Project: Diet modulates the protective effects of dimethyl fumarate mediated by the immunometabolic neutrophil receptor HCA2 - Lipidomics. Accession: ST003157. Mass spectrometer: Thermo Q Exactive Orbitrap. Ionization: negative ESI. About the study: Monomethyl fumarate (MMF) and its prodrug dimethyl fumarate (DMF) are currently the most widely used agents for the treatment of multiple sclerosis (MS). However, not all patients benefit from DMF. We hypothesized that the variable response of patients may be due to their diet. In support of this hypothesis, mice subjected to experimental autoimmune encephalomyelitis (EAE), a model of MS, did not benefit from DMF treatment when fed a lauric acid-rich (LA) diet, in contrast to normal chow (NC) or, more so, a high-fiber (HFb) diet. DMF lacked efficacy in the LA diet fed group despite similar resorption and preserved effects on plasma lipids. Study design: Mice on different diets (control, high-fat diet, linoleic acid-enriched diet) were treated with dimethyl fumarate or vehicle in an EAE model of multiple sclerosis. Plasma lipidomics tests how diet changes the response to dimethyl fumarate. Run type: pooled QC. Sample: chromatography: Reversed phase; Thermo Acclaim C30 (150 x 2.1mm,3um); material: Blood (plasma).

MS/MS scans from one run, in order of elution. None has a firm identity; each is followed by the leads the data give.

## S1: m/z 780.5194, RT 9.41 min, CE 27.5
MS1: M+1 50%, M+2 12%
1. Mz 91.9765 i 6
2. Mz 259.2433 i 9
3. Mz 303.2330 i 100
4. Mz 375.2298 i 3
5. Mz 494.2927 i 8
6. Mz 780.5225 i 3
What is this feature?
Tentative composition C43H75NO9P-.
Peak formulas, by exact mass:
  259.2433 C19H31-
  303.2330 C20H31O2-
  494.2927 C23H45NO8P-
  780.5225 precursor
Ranked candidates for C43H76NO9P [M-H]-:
  CCCCCC=CCC=CCC=CCC=CCCCC(=O)OC(COC(C)=O)COP(=O)(O)OCCNC(=O)CCCCCCCCCCCCCCC, p=21%
  CCCCCC=CCC=CCC=CCC=CCCCC(=O)OCC(COP(=O)(O)OCCNC(=O)CCCCCCCCCCCCCCC)OC(C)=O, p=8%
  other, p=71%

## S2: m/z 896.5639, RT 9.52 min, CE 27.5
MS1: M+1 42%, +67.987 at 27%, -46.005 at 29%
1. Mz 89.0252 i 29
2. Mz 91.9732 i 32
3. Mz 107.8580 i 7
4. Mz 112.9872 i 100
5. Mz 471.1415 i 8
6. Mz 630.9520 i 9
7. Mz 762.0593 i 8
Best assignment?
Tentative composition C48H83NO12P-. This ion alone may not settle the call.
Peak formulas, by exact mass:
  89.0252 C3H5O3-
  112.9872 C4HO4-

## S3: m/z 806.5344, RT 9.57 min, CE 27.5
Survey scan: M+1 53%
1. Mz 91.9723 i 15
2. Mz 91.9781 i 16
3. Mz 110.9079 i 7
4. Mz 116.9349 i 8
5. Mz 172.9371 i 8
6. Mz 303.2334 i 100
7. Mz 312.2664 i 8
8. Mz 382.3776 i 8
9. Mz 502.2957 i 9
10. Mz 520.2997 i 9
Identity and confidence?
Likely formula C45H78NO9P ([M-H]-, ion C45H77NO9P-).
Peak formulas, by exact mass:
  303.2334 C20H31O2-
  502.2957 C25H45NO7P-
Ranked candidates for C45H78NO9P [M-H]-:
  CCC=CCC=CCC=CCC=CCCCCCCC(=O)OCC(COP(=O)(O)OCCNC(=O)CCCCCCCCCC=CCCCCCC)OC(C)=O, p=10%
  CCCCCC=CCC=CCC=CCC=CCCCC(=O)OC(COC(C)=O)COP(=O)(O)OCCNC(=O)CCCCCCCCCC=CCCCCCC, p=6%
  CCC=CCC=CCC=CCC=CCCCCCCC(=O)OCC(COP(=O)(O)OCCNC(=O)CCCCC)OC(=O)CCCCCCCC=CCCCC, p=5%
  other, p=79%

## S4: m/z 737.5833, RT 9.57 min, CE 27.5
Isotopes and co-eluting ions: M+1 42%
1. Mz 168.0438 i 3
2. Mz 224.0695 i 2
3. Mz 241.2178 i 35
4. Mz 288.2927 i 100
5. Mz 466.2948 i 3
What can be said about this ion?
Ranked ion formulas (unconfirmed): C39H82N2O8P- 0.27.

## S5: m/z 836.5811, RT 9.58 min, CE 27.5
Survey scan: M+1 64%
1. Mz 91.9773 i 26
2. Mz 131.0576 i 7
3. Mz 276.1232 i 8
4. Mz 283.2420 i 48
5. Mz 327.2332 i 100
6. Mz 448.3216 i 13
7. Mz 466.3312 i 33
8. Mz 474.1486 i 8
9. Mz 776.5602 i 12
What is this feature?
Likely the lipid PC O-38:6 (C46H82NO7P, [M+HCOO]-).
Peak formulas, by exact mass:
  283.2420 C21H31-
  776.5602 C45H79NO7P-

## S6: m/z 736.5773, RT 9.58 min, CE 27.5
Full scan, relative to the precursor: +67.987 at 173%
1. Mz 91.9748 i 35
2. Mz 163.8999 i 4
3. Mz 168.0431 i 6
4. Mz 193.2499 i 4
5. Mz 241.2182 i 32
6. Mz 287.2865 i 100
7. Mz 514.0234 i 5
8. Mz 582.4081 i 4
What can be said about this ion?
No confident match or formula.

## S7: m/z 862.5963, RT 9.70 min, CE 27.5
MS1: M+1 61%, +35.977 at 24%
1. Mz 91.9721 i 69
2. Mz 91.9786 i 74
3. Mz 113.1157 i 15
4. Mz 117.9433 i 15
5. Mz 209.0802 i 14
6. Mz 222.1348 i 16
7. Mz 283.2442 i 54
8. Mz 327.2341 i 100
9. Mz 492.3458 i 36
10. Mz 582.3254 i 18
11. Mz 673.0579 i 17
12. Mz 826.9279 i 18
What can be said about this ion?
Likely the lipid PC O-40:7 (C48H84NO7P, [M+HCOO]-). A better scan would help confirm this.
Peak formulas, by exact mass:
  222.1348 C9H20NO5-
  283.2442 C21H31-
  582.3254 C30H49NO8P-

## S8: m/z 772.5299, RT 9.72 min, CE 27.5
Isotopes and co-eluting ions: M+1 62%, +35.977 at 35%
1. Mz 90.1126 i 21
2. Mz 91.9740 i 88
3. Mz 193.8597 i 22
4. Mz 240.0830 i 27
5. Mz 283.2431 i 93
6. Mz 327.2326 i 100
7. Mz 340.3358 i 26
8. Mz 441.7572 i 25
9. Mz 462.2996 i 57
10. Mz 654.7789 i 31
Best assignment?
Likely the lipid PE O-40:8 (C45H76NO7P, [M-H]-).
Peak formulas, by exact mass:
  240.0830 C18H10N-
  283.2431 C21H31-
